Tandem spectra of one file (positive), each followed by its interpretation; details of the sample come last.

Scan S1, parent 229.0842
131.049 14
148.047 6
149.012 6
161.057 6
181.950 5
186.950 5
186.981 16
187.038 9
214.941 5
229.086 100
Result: Composition C14H13O3+; not identified further. A better scan would help confirm this. Eluted at 520 s.

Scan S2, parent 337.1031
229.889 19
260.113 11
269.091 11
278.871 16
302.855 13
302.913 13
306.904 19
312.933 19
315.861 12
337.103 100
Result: Best ion formula, uncertain: C18H18NaO5+. Another ion of the same compound would help confirm this. Some main peaks are unassigned, so the spectrum may be mixed. Eluted at 450 s.

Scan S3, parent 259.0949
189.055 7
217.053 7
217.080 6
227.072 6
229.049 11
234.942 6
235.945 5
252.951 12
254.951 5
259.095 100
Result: Composition C15H15O4+; not identified further. A better scan would help confirm this. Eluted at 404 s.

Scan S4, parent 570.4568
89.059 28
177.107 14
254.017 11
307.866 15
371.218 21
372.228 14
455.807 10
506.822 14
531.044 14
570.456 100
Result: Best ion formula, uncertain: C29H64NO9+. This spectrum alone may not be enough to confirm it. Eluted at 527 s.

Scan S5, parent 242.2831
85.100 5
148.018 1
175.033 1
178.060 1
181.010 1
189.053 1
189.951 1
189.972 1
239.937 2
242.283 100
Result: Best ion formula, uncertain: C16H36N+. Eluted at 443 s.

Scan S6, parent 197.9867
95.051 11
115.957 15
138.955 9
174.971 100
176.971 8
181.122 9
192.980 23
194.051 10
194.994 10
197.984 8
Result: Likely inorganic or metal-containing ion. A better scan would help confirm this. Eluted at 521 s.

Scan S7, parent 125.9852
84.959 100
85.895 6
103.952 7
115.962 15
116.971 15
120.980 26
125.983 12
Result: Likely inorganic or metal-containing ion. Eluted at 438 s.

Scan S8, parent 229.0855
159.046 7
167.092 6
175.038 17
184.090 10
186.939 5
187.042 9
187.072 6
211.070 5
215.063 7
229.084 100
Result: Composition C14H13O3+; not identified further. Eluted at 388 s.

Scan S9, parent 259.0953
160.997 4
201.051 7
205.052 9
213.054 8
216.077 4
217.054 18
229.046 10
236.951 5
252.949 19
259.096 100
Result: Composition C15H15O4+; not identified further. A better scan would help confirm this. Eluted at 470 s.

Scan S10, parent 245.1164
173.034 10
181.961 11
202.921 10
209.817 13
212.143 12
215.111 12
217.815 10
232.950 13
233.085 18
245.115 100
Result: Best ion formula, uncertain: C15H17O3+. A better scan would help confirm this. Eluted at 421 s.

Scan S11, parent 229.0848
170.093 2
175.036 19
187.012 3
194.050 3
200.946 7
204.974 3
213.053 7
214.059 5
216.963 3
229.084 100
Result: Composition C14H13O3+; not identified further. A better scan would help confirm this. Eluted at 452 s.

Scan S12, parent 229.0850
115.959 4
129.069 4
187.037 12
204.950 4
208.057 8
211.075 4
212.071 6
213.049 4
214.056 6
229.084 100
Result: Best ion formula, uncertain: C14H13O3+. Eluted at 487 s.

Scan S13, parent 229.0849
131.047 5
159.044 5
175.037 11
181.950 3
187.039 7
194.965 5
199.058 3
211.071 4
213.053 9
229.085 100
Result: Best ion formula, uncertain: C14H13O3+. Eluted at 421 s.
Possible structures (probability): Marmesin, CC(C)(O)C1Cc2cc3ccc(=O)oc3cc2O1 as [M+H-H2O]+ (0.07); Seselin, CC1(C)C=Cc2c(ccc3ccc(=O)oc23)O1 as [M+H]+ (0.06); none of these (0.87)
Peaks: 131.047 = C9H7O+; 159.044 = C10H7O2+; 175.037 = C10H7O3+; 187.039 = C11H7O3+; 213.053 = C13H9O3+; 229.085 = precursor

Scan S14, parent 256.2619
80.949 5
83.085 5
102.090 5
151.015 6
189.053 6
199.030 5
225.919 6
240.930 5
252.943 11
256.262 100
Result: Composition C16H34NO+; not identified further. A better scan would help confirm this. Eluted at 548 s.

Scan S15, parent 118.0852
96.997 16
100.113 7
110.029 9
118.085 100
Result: Composition C5H12NO2+; not identified further. A better scan would help confirm this. Eluted at 428 s.

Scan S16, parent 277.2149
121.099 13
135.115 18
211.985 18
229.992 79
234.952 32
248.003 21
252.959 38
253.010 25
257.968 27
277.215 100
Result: Composition C18H29O2+; not identified further. A better scan would help confirm this. Some main peaks are unassigned, so the spectrum may be mixed. Eluted at 406 s.

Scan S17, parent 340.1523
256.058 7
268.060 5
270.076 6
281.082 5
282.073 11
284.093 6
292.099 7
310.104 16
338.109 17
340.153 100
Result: Best ion formula, uncertain: C20H22NO4+. A better scan would help confirm this. Eluted at 434 s.

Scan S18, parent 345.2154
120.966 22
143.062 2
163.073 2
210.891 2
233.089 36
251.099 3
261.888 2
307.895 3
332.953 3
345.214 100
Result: Likely Bis(2-ethylhexyl) phosphate, CCCCC(CC)COP(=O)(O)OCC(CC)CCCC (C16H35O4P, [M+Na]+). Likely class: Organic phosphoric acids and derivatives. Eluted at 464 s.
Possible structures for C16H35O4P [M+Na]+ (probability): Bis(2-ethylhexyl) phosphate, CCCCC(CC)COP(=O)(O)OCC(CC)CCCC (0.84); none of these (0.16)
Peaks: 233.089 = C8H19NaO4P+; 345.214 = precursor

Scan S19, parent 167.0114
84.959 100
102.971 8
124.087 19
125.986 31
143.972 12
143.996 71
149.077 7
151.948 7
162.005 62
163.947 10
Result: Likely inorganic or metal-containing ion. Eluted at 481 s.

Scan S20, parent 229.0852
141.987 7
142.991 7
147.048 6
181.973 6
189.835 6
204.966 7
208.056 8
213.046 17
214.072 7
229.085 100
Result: Composition C14H13O3+; not identified further. A better scan would help confirm this. Eluted at 552 s.

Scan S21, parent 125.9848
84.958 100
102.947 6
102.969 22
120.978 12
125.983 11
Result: Likely calcium adduct ion: CaC3H4NO2+. Eluted at 471 s.

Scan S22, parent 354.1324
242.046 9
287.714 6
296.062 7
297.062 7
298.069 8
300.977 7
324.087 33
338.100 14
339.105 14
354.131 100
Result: Composition C20H20NO5+; not identified further. A better scan would help confirm this. Eluted at 394 s.

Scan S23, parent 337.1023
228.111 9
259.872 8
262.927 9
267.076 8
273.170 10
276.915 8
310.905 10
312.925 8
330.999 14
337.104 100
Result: Best ion formula, uncertain: C18H18NaO5+. Another ion of the same compound would help confirm this. Eluted at 417 s.

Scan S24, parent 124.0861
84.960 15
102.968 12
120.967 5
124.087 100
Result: Best ion formula, uncertain: C6H10N3+. A better scan would help confirm this. Eluted at 504 s.

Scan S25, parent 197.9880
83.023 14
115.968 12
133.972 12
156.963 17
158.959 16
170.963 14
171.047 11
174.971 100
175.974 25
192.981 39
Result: Likely inorganic or metal-containing ion. A better scan would help confirm this. Eluted at 557 s.

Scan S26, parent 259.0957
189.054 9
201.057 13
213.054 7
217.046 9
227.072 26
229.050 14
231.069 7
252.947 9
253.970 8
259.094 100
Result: Best ion formula, uncertain: C15H15O4+. Eluted at 535 s.

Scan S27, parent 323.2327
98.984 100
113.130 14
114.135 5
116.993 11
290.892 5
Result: Likely formula C16H35O4P ([M+H]+, ion C16H36O4P+). Likely class: Organic phosphoric acids and derivatives. A better scan would help confirm this. Eluted at 470 s.
Possible structures for C16H35O4P [M+H]+ (probability): Bis(2-ethylhexyl) phosphate, CCCCC(CC)COP(=O)(O)OCC(CC)CCCC (0.27); none of these (0.73)
Peaks: 98.984 = H4O4P+

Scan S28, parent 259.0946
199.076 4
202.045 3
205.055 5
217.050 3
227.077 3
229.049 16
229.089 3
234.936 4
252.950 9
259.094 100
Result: Composition C15H15O4+; not identified further. A better scan would help confirm this. Eluted at 437 s.

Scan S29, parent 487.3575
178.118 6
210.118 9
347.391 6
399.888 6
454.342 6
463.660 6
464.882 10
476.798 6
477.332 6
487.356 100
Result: Best ion formula, uncertain: C25H52NaO7+. Another ion of the same compound would help confirm this. Eluted at 530 s.

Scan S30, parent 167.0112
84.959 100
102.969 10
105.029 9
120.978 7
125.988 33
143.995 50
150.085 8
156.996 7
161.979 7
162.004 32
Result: Likely inorganic or metal-containing ion. Eluted at 447 s.

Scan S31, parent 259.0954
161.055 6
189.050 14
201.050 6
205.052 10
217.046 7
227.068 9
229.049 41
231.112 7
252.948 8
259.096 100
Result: Best ion formula, uncertain: C15H15O4+. Eluted at 503 s.

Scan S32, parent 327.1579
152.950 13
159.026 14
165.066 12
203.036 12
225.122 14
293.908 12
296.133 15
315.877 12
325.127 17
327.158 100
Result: Best ion formula, uncertain: C20H23O4+. A better scan would help confirm this. Some main peaks are unassigned, so the spectrum may be mixed. Eluted at 424 s.

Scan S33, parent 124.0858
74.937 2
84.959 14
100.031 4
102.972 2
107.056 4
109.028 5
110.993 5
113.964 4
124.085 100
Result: Best ion formula, uncertain: C6H10N3+. A better scan would help confirm this. Eluted at 536 s.

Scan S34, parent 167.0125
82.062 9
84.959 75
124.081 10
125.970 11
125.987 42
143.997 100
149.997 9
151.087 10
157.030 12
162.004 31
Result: Likely calcium adduct ion: CaC5H7N2O2+. A better scan would help confirm this. Eluted at 513 s.

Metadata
Source: Citrus sinensis
MS platform: maXis 4G
Study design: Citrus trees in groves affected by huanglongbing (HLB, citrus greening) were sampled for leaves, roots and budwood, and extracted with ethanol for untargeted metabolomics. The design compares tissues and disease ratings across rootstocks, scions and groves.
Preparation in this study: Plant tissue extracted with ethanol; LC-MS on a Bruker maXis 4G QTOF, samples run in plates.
Genotype: rootstock: Swingle
Material: Leaf
Hlb disease rating: 5
Strain: Valencia
Project: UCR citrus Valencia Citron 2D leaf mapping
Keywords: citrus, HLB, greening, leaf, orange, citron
